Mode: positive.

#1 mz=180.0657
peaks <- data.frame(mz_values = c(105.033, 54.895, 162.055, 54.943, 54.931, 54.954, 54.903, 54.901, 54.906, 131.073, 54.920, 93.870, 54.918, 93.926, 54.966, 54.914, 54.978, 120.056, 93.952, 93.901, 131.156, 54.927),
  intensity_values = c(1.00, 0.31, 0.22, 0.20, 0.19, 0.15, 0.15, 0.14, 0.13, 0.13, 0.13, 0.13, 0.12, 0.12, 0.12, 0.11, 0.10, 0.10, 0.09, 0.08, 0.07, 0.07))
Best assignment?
C9H10NO3+; most likely C9H9NO3 as [M+H]+. No structure assigned. Some main peaks are unassigned, so the spectrum may be mixed. Elutes at 8.6 min.

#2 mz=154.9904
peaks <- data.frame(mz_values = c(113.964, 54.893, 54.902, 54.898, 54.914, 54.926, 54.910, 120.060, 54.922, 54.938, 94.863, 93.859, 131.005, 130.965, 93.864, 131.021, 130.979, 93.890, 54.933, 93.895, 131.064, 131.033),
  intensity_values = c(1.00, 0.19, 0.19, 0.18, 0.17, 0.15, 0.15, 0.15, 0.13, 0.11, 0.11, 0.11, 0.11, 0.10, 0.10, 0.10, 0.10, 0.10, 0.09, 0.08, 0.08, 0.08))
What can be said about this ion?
Reads as inorganic or metal-containing ion. Elutes at 11.5 min.

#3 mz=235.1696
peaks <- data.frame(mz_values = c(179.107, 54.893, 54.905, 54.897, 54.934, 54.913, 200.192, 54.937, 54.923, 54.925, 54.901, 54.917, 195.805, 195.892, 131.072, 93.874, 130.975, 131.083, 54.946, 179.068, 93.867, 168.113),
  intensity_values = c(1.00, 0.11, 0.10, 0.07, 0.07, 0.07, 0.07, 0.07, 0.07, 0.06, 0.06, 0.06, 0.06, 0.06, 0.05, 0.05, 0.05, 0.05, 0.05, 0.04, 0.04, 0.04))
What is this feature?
Composition C15H23O2+; not identified further. This scan alone may not settle the call. Elutes at 10.7 min.
Assigned peaks: 179.107: C11H15O2+ loss of C4H8

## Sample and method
Organism or sample type: Homo sapiens
MS platform: LTQ Orbitrap
Material: urine
Time: 240 min
Treatment: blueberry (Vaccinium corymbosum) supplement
Method: positive ionization, DDA, LTQ Orbitrap
Dataset: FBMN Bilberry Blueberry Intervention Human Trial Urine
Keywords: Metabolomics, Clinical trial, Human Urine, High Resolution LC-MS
